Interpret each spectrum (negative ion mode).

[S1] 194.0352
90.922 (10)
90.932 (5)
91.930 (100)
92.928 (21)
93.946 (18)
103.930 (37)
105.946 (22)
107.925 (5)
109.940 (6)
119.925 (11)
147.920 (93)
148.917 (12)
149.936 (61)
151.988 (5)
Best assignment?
Likely inorganic or metal-containing ion. The spectrum may be mixed. RT = 762 s CE 21.5.

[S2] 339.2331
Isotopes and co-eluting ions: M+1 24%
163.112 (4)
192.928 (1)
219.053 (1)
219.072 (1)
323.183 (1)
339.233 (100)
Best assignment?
Ion formula probably C23H31O2-. RT = 763 s CE 21.5.

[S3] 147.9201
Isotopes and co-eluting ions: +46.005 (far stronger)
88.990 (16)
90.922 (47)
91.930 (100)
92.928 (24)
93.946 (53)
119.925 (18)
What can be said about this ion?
Likely inorganic or metal-containing ion. RT = 763 s CE 21.5.

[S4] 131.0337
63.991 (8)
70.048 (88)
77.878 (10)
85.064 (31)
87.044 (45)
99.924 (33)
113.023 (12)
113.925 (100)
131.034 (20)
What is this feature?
Neutral losses: CO2 to 87.044. No confident formula. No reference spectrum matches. The spectrum may be mixed. RT = 763 s CE 21.5.

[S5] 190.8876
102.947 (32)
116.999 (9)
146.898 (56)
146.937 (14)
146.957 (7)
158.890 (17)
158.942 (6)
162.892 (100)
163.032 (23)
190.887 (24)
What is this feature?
Likely inorganic or metal-containing ion. The spectrum may be mixed. RT = 763 s CE 21.5.

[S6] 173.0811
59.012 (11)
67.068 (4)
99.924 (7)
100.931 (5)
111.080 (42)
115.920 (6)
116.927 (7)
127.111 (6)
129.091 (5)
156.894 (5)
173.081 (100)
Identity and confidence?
Likely inorganic or metal-containing ion. This scan alone may not settle the call. RT = 764 s CE 21.5.

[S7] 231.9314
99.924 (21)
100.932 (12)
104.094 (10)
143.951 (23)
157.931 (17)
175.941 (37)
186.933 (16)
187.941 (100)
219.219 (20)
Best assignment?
Likely inorganic or metal-containing ion. RT = 764 s CE 21.5.

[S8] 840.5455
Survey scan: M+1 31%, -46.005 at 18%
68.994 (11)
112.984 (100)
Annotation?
Ion formula probably C43H77F3NO11-. This ion alone may not settle the call. RT = 764 s CE 21.5.

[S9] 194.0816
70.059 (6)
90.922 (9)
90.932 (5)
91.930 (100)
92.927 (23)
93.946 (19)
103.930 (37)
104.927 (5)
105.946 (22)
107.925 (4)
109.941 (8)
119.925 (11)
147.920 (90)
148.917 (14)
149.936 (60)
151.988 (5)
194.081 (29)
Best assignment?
Likely inorganic or metal-containing ion. The spectrum may be mixed. RT = 765 s CE 21.5.

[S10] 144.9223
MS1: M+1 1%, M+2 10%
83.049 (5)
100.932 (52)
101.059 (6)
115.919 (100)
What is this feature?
Likely inorganic or metal-containing ion. RT = 765 s CE 21.5.

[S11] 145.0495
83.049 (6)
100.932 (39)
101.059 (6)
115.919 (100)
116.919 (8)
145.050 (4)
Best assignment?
Likely inorganic or metal-containing ion. The spectrum may be mixed. RT = 766 s CE 21.5.

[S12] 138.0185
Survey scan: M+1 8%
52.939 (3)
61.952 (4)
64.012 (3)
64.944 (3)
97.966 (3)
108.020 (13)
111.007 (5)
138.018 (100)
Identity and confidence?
Neutral losses: HCN to 111.007. No confident formula. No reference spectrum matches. RT = 766 s CE 21.5.

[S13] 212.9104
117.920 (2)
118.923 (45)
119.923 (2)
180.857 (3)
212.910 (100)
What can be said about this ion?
Likely inorganic or metal-containing ion. RT = 766 s CE 21.5.

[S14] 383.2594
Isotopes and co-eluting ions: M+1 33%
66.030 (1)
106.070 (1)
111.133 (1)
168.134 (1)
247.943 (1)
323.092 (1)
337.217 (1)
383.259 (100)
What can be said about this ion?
Neutral losses: C2H6O to 337.217. Ion formula probably C25H35O3-. This scan alone may not settle the call. RT = 766 s CE 21.5.

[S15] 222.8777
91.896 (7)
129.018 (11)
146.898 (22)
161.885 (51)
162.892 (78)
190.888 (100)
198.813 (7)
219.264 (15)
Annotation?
Likely inorganic or metal-containing ion. RT = 766 s CE 21.5.

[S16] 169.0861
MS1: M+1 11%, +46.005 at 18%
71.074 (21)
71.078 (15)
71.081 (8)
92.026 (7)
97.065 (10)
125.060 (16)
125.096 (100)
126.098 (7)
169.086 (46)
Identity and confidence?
Neutral losses: CO2 to 125.096. No confident formula. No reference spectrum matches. RT = 766 s CE 21.5.

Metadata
Sample origin: Solanum lycopersicum
Acquired on: Thermo Q Exactive Plus Orbitrap
Strain: Moneymaker
Extract: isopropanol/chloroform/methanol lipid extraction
Material: roots
Method: C30 reversed phase, negative mode
Treatment: hypoxia (48 h waterlogging)
Sample: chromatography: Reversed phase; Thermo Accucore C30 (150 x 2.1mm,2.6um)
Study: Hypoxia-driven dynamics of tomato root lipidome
